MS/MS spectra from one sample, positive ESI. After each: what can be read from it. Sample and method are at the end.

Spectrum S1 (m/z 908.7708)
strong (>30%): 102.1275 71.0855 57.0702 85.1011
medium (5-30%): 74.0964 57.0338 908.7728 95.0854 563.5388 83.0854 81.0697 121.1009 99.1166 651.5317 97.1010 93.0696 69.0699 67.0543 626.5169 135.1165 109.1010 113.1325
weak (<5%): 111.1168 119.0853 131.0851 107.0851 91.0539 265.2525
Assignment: Tentative composition C57H104NaO6+. What was isolated is the M+1 isotope of that ion. Confidence 0.78. The spectrum may be mixed. Observed at 24.7 min. Collision energy 27.5.

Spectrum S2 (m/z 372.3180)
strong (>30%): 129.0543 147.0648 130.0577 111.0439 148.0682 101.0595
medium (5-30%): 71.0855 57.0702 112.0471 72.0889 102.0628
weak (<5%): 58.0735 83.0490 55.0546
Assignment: Likely Di(2-ethylhexyl) adipate, CCCCC(CC)COC(=O)CCCCC(=O)OCC(CC)CCCC (C22H42O4, [M+H]+). Likely class: Fatty Acyls. What was isolated is the M+1 isotope of that ion. Confidence 0.83. Observed at 25.0 min. Collision energy 27.5.

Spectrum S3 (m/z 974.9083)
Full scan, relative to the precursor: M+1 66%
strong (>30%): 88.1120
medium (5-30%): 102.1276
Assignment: Tentative composition C62H120NO6+. Likely class: Glycerolipids. Confidence 0.89. Observed at 24.9 min. Collision energy 27.5.

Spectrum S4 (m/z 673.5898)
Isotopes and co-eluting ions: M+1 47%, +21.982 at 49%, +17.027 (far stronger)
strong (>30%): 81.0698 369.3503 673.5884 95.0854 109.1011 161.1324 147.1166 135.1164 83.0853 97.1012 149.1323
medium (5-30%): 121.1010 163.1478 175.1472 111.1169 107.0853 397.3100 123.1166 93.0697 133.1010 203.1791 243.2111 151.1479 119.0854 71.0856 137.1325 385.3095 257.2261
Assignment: Likely the lipid CE 20:4 (C47H76O2, [M+H]+). Confidence 0.82. Observed at 24.9 min. Collision energy 27.5.
Fragment ions: 71.0856 C5H11+; 81.0698 C6H9+; 83.0853 C6H11+; 93.0697 C7H9+; 95.0854 C7H11+; 97.1012 C7H13+; 107.0853 C8H11+; 109.1011 C8H13+; 111.1169 C8H15+; 119.0854 C9H11+; 121.1010 C9H13+; 123.1166 C9H15+; 133.1010 C10H13+; 135.1164 C10H15+; 137.1325 C10H17+; 147.1166 C11H15+; 149.1323 C11H17+; 151.1479 C11H19+; 161.1324 C12H17+; 163.1478 C12H19+; 175.1472 C13H19+; 203.1791 C15H23+; 243.2111 C18H27+; 257.2261 C19H29+; 369.3503 C27H45+; 385.3095 C26H41O2+; 397.3100 C27H41O2+; 673.5884 C47H77O2+ (precursor)

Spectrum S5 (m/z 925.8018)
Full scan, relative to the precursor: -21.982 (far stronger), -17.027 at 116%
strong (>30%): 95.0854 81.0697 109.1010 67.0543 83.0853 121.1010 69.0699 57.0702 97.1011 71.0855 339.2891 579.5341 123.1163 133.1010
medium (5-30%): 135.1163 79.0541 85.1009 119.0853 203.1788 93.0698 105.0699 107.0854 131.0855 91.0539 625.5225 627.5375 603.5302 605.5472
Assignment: Tentative composition C59H106NO6+. Observed at 24.7 min. Collision energy 27.5.

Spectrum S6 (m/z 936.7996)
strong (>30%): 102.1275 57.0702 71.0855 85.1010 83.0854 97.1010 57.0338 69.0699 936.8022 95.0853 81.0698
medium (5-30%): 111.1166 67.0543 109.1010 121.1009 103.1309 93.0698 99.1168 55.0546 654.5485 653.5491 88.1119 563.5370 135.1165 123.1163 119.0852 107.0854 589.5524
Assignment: Tentative composition C58H107NNaO6+. This ion alone may not settle the call. Confidence 0.79. The spectrum may be mixed. Observed at 24.9 min. Collision energy 27.5.
Fragment ions: 55.0546 C4H7+; 57.0338 C3H5O+; 57.0702 C4H9+; 67.0543 C5H7+; 69.0699 C5H9+; 71.0855 C5H11+; 81.0698 C6H9+; 83.0854 C6H11+; 85.1010 C6H13+; 88.1119 C5H14N+; 93.0698 C7H9+; 95.0853 C7H11+; 97.1010 C7H13+; 99.1168 C7H15+; 102.1275 C6H16N+; 107.0854 C8H11+; 109.1010 C8H13+; 111.1166 C8H15+; 119.0852 C9H11+; 121.1009 C9H13+; 123.1163 C9H15+; 135.1165 C10H15+; 936.8022 C58H107NNaO6+ (precursor)

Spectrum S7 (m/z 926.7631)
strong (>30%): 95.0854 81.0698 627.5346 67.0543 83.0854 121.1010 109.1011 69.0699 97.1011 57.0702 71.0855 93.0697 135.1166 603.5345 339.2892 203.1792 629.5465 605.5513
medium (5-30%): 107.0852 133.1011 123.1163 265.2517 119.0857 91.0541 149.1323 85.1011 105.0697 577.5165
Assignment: By mass alone: 149.1323 C11H17+, 135.1166 C10H15+, 133.1011 C10H13+, 123.1163 C9H15+, 121.1010 C9H13+, 119.0857 C9H11+, 109.1011 C8H13+, 107.0852 C8H11+, 105.0697 C8H9+, 97.1011 C7H13+, 95.0854 C7H11+, 93.0697 C7H9+, 91.0541 C7H7+, 85.1011 C6H13+, 83.0854 C6H11+, 81.0698 C6H9+, 71.0855 C5H11+, 69.0699 C5H9+, 67.0543 C5H7+, 57.0702 C4H9+. Formula: undetermined. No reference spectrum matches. The spectrum may be mixed. Observed at 25.0 min. Collision energy 27.5.

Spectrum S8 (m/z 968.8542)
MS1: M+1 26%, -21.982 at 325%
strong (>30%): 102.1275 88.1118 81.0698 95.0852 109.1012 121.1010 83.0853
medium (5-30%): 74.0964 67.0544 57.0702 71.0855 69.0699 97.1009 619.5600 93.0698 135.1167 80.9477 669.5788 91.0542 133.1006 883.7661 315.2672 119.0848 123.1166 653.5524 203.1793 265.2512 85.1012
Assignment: By mass alone: 135.1167 C10H15+, 133.1006 C10H13+, 123.1166 C9H15+, 121.1010 C9H13+, 119.0848 C9H11+, 109.1012 C8H13+, 102.1275 C6H16N+, 97.1009 C7H13+, 95.0852 C7H11+, 93.0698 C7H9+, 91.0542 C7H7+, 88.1118 C5H14N+, 85.1012 C6H13+, 83.0853 C6H11+, 81.0698 C6H9+, 74.0964 C4H12N+, 71.0855 C5H11+, 69.0699 C5H9+, 67.0544 C5H7+, 57.0702 C4H9+. Formula: undetermined. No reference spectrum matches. Observed at 25.0 min. Collision energy 27.5.

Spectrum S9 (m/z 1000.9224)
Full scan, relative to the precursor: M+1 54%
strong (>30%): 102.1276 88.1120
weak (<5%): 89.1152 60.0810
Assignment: Tentative composition C64H122NO6+. Likely class: Glycerolipids. Confidence 0.83. Observed at 24.8 min. Collision energy 27.5.

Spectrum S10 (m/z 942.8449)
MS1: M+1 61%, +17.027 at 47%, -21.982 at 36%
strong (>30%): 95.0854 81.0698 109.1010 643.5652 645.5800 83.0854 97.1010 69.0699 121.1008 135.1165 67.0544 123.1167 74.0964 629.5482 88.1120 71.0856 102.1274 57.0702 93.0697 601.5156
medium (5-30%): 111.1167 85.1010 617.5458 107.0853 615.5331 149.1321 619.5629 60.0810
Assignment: Tentative composition C60H112NO6+. Confidence 0.81. Observed at 24.9 min. Collision energy 27.5.
Fragment ions: 57.0702 C4H9+; 67.0544 C5H7+; 69.0699 C5H9+; 71.0856 C5H11+; 81.0698 C6H9+; 83.0854 C6H11+; 85.1010 C6H13+; 93.0697 C7H9+; 95.0854 C7H11+; 97.1010 C7H13+; 107.0853 C8H11+; 109.1010 C8H13+; 111.1167 C8H15+; 121.1008 C9H13+; 123.1167 C9H15+; 135.1165 C10H15+; 149.1321 C11H17+; 615.5331 C40H71O4+; 619.5629 C40H75O4+; 629.5482 C41H73O4+; 643.5652 C42H75O4+; 645.5800 C42H77O4+

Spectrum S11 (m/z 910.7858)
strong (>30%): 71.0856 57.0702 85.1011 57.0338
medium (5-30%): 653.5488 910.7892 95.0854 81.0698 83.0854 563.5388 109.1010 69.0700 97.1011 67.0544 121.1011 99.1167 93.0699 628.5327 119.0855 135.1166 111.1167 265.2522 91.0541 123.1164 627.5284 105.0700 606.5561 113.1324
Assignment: Tentative composition C57H106NaO6+. The spectrum may be mixed. Observed at 24.9 min. Collision energy 27.5.

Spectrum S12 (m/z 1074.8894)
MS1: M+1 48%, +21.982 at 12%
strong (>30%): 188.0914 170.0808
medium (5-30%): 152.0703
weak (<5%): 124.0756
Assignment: By mass alone: 170.0808 C8H12NO3+, 152.0703 C8H10NO2+. Formula: undetermined. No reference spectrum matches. Observed at 24.9 min. Collision energy 27.5.

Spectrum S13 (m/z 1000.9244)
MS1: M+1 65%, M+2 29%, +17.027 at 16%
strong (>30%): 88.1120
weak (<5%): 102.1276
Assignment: Tentative composition C64H122NO6+. Likely class: Glycerolipids. A better scan would help confirm this. Confidence 0.82. Observed at 25.0 min. Collision energy 27.5.

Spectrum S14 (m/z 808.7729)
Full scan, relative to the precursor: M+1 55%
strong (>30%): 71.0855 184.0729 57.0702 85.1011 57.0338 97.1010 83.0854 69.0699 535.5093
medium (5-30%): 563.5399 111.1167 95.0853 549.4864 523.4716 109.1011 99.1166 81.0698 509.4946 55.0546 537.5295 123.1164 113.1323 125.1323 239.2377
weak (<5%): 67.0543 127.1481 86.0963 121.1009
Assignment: By mass alone: 125.1323 C9H17+, 123.1164 C9H15+, 113.1323 C8H17+, 111.1167 C8H15+, 109.1011 C8H13+, 99.1166 C7H15+, 97.1010 C7H13+, 95.0853 C7H11+, 85.1011 C6H13+, 83.0854 C6H11+, 81.0698 C6H9+, 71.0855 C5H11+, 69.0699 C5H9+, 57.0702 C4H9+, 57.0338 C3H5O+, 55.0546 C4H7+. Formula: undetermined. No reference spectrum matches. Observed at 24.9 min. Collision energy 27.5.

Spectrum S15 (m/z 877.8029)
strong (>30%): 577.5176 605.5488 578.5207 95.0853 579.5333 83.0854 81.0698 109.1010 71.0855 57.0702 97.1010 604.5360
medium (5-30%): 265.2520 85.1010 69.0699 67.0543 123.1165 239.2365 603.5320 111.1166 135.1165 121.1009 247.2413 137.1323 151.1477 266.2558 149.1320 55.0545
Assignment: Tentative composition C55H106NO6+. Observed at 25.0 min. Collision energy 27.5.

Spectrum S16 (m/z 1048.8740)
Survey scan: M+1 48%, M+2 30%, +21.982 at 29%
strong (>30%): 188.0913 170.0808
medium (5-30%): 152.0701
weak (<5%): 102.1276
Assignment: By mass alone: 170.0808 C8H12NO3+, 152.0701 C8H10NO2+. Formula: undetermined. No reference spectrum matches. Observed at 25.0 min. Collision energy 27.5.

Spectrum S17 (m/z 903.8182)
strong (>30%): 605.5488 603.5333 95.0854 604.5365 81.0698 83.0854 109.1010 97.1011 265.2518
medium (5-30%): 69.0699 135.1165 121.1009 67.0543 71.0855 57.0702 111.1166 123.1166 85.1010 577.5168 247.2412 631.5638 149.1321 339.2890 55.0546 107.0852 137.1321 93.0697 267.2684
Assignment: Tentative composition C57H108NO6+. Observed at 25.0 min. Collision energy 27.5.

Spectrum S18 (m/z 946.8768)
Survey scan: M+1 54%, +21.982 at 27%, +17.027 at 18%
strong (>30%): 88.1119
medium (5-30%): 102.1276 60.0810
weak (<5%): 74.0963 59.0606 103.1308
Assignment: Tentative composition C60H116NO6+. Confidence 0.83. Observed at 24.9 min. Collision energy 27.5.

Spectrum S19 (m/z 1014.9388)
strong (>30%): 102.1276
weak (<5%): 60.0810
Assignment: Tentative composition C65H124NO6+. Likely class: Glycerolipids. A better scan would help confirm this. Confidence 0.87. Observed at 24.9 min. Collision energy 27.5.

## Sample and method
Acquired on: Thermo Q Exactive Orbitrap
Run details: run type: pooled QC; method: positive mode; sample source: Heart; material: Heart; genotype: CHCHD10 S55L Het; treatment: Control Diet
Dataset: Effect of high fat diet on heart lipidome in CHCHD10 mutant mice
